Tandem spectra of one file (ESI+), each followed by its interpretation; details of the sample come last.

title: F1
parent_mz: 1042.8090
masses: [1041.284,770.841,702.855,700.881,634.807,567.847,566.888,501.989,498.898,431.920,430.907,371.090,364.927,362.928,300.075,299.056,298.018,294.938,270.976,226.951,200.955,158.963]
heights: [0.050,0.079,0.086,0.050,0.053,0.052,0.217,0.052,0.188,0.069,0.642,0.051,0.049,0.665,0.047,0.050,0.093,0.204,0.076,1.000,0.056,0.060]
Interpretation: Probably not a sample metabolite as such: salt cluster ion, C15H11O26F6Na14+. (p = 0.94). tR 11.8 min.

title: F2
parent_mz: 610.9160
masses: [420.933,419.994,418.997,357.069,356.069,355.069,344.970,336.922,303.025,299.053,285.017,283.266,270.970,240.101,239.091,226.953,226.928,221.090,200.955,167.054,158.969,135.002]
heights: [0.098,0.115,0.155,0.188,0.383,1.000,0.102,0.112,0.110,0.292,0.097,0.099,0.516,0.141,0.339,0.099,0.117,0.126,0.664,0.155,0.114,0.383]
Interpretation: Likely inorganic or metal-containing ion. This scan alone may not settle the call. (p = 0.78). tR 11.5 min.

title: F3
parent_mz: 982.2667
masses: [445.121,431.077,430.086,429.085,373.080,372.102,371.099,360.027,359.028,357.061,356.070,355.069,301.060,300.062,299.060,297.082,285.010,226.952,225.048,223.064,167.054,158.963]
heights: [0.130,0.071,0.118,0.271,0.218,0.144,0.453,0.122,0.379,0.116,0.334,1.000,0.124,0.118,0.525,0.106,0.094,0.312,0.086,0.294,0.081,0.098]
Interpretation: Likely siloxane background ion. (p = 0.95). tR 11.6 min.

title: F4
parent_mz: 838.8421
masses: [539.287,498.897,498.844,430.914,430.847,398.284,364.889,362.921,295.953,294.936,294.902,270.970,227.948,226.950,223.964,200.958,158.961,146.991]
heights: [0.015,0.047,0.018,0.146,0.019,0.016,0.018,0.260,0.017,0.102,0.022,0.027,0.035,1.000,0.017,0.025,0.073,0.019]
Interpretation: Probably not a sample metabolite as such: salt cluster ion, C12H8O20F6Na11+. (p = 0.89). tR 11.8 min.

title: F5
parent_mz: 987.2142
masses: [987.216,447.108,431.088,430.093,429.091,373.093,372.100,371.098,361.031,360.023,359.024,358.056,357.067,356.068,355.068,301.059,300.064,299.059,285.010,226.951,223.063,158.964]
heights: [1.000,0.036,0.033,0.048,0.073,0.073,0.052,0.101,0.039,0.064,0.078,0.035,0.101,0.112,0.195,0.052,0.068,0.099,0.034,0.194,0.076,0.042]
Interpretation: Likely siloxane background ion. This scan alone may not settle the call. (p = 0.93). tR 11.6 min.

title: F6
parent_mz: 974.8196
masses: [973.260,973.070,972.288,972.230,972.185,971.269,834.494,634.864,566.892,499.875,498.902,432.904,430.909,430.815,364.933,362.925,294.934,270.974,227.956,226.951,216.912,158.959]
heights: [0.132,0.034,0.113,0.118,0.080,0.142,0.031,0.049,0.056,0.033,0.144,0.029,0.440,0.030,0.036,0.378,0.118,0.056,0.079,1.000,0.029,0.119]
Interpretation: Probably not a sample metabolite as such: salt cluster ion, C14H14O28Na15+. (p = 0.65). tR 11.3 min.

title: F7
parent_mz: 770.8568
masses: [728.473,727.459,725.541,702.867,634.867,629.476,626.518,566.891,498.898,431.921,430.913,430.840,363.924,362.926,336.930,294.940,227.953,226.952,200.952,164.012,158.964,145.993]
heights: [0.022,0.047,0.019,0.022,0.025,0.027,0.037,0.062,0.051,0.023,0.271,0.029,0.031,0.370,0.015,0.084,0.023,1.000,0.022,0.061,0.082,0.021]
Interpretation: Probably not a sample metabolite as such: salt cluster ion, C11H7O18F6Na10+. (p = 0.90). tR 12.2 min.

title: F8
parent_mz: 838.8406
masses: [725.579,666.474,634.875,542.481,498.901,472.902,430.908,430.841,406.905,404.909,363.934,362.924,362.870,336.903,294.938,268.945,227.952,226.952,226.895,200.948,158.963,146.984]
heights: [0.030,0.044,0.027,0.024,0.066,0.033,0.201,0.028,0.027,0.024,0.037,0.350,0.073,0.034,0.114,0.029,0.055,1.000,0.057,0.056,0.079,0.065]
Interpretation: Probably not a sample metabolite as such: salt cluster ion, C12H8O20F6Na11+. (p = 0.89). tR 12.3 min.

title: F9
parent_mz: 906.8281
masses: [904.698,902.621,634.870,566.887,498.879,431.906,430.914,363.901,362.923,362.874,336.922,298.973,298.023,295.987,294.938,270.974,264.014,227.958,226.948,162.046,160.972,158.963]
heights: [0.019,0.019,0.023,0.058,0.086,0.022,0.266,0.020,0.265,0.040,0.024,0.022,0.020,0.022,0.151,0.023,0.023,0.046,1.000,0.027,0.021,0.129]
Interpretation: Probably not a sample metabolite as such: salt cluster ion, C13H13O26Na14+. (p = 0.90). tR 11.9 min.

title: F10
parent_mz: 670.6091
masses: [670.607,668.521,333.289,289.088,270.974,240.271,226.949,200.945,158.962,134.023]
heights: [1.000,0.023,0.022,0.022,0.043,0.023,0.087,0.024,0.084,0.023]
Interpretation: Likely inorganic or metal-containing ion. This scan alone may not settle the call. (p = 0.78). tR 11.4 min.

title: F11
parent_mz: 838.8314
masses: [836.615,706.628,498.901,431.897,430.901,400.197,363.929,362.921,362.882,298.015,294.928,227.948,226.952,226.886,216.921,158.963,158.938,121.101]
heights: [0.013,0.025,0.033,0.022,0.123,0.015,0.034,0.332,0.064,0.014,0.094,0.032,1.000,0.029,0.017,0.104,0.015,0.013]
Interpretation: Probably not a sample metabolite as such: salt cluster ion, C9H8O17F12P2Na7+. (p = 0.76). tR 11.7 min.

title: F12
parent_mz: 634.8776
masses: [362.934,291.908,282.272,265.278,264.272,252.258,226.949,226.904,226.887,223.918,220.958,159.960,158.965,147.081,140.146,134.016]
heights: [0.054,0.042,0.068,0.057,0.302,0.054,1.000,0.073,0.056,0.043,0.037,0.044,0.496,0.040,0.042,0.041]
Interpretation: Likely inorganic or metal-containing ion. This scan alone may not settle the call. (p = 0.78). tR 12.2 min.

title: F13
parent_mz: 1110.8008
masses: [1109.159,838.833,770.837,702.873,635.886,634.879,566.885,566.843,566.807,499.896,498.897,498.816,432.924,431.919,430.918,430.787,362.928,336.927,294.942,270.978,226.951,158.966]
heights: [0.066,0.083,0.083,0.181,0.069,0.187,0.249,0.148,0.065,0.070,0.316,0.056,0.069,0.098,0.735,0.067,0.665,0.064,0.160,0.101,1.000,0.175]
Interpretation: Probably not a sample metabolite as such: salt cluster ion, C16H12O28F6Na15+. (p = 0.90). tR 12.0 min.

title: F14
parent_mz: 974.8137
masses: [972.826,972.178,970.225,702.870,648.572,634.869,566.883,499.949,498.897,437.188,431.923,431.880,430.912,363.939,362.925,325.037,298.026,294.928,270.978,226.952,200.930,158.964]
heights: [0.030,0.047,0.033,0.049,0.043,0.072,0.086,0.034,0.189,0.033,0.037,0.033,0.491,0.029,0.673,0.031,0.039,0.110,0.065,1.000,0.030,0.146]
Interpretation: Probably not a sample metabolite as such: salt cluster ion, C14H14O28Na15+. (p = 0.65). tR 11.8 min.

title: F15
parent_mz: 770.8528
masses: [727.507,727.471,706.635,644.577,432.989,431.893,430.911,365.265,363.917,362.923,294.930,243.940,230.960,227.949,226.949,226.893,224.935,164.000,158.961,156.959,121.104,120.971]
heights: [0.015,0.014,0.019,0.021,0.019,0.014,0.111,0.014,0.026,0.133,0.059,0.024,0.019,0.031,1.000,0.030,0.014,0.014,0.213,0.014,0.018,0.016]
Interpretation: Probably not a sample metabolite as such: salt cluster ion, C11H7O18F6Na10+. This scan alone may not settle the call. (p = 0.88). tR 11.7 min.

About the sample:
Source given for the study: animalia
MS platform: maXis
Preparation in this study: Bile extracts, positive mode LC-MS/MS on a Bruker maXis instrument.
Sample metadata: material: bile; method: positive mode LC-MS/MS, maXis
Title: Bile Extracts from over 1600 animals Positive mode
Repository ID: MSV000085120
